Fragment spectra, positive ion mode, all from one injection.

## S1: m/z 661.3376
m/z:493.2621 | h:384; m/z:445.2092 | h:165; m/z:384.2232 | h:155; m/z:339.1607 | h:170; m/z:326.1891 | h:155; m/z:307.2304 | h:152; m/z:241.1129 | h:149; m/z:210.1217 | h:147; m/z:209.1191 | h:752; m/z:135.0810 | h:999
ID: Best ion formula, uncertain: C39H49O9+. This scan alone may not settle the call. Some main peaks are unassigned, so the spectrum may be mixed. Observed at 6.2 min.

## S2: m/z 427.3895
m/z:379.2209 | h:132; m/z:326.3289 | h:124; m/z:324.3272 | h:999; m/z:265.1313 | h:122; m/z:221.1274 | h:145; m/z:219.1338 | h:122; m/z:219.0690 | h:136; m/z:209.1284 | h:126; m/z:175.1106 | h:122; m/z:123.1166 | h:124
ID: Best ion formula, uncertain: C25H51N2O3+. This scan alone may not settle the call. Observed at 6.8 min.

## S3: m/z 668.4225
m/z:381.2627 | h:355; m/z:359.2803 | h:327 | id:C20H39O5+; m/z:239.0923 | h:309 | id:C12H15O5+; m/z:189.1490 | h:397 | id:C10H21O3+; m/z:171.1378 | h:609 | id:C10H19O2+; m/z:153.1275 | h:999 | id:C10H17O+; m/z:135.1149 | h:258; m/z:129.0538 | h:449 | id:C6H9O3+; m/z:111.0412 | h:246; m/z:85.0284 | h:439 | id:C4H5O2+
ID: Ion C32H62NO13+, likely [M+NH4]+ of C32H58O13; structure open. Observed at 7.0 min.
Chance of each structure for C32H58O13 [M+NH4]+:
  Rha-Rha-C10-C10, CCCCCCCC(CC(=O)O)OC(=O)CC(CCCCCCC)OC1OC(C)C(O)C(O)C1OC1OC(C)C(O)C(O)C1O: 30%
  CCCCCCCC(CC(=O)O)OC(=O)CC(CCCCCCC)OC1OC(C)C(O)C(OC2OC(C)C(O)C(O)C2O)C1O: 16%
  CCCCCCCC(O)C(C(=O)O)C(=O)CC(O)CCCCCCCC1OC(C)C(O)C(O)C1OC1OC(C)C(O)C(O)C1O: 4%
  something else: 50%

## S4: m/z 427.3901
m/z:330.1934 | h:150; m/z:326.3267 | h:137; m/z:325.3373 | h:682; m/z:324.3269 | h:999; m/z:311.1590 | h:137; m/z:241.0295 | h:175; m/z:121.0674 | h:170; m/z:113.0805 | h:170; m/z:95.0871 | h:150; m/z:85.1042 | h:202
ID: Best ion formula, uncertain: C25H51N2O3+. Some main peaks are unassigned, so the spectrum may be mixed. Observed at 7.4 min.

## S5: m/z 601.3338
m/z:504.3026 | h:136; m/z:342.3123 | h:191; m/z:341.3061 | h:999 | id:C21H41O3+; m/z:341.2284 | h:123; m/z:335.1294 | h:360; m/z:321.1977 | h:153; m/z:319.2284 | h:189 | id:C20H31O3+; m/z:311.1975 | h:120 | id:C14H32O5P+; m/z:261.0413 | h:129; m/z:155.0098 | h:183 | id:C3H8O5P+
ID: Tentatively the lipid LPI 18:0 (C27H53O12P, [M+H]+). Observed at 7.4 min.

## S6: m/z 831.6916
m/z:691.7805 | h:105; m/z:690.7269 | h:115; m/z:689.6229 | h:120; m/z:634.5847 | h:102 | id:C37H81NO4P+; m/z:618.4152 | h:100; m/z:442.8759 | h:102; m/z:347.2545 | h:110; m/z:185.0771 | h:158; m/z:184.0728 | h:999 | id:C5H15NO4P+; m/z:164.0310 | h:112
ID: Tentatively the lipid SM 42:1;O3 (C47H95N2O7P, [M+H]+). Observed at 7.6 min.

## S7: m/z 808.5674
m/z:808.5687 | h:138 | id:C42H83NO11P+ (precursor); m/z:791.5789 | h:104; m/z:562.0407 | h:98; m/z:505.3934 | h:94; m/z:457.1529 | h:94; m/z:377.2028 | h:107; m/z:358.0793 | h:91; m/z:318.1258 | h:95; m/z:184.0734 | h:999 | id:C5H15NO4P+; m/z:48.0672 | h:107
ID: Ion C42H83NO11P+, likely [M+H]+ of C42H82NO11P; structure open. Likely class: Glycerophospholipids. Observed at 7.9 min.
Chance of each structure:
  CCCCCCCCCCCCCCCC(=O)OCC(COP(=O)([O-])OCC[N+](C)(C)C)OC(=O)CCCCCCCC1OOC(CCCCCCCC)O1 as [M+H]+: 45%
  CCCCCCCCCCCCCCCC(=O)OCC(COP(=O)(O)OCC[N+](C)(C)C)OC(=O)CCCCCCCC1OOOC1CCCCCCCC as [M]+: 7%
  something else: 48%

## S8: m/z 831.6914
m/z:831.6851 | h:181 | id:C47H96N2O7P+ (precursor); m/z:790.9876 | h:84; m/z:560.2477 | h:114; m/z:477.2082 | h:126; m/z:437.3136 | h:84; m/z:365.2243 | h:103; m/z:327.0299 | h:86; m/z:241.1593 | h:110 | id:C17H21O+; m/z:184.0741 | h:999; m/z:171.0783 | h:97 | id:C5H16O4P+
ID: Tentatively the lipid SM 42:0;O4 (C47H97N2O8P, [M+H-H2O]+). This scan alone may not settle the call. Observed at 8.0 min.

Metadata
Species: Pseudomonas aeruginosa
Acquired on: maXis
Sample: treatment: bicarbonate; strain: PACF08
Title: Bicarbonate and Pseudomonas 3D
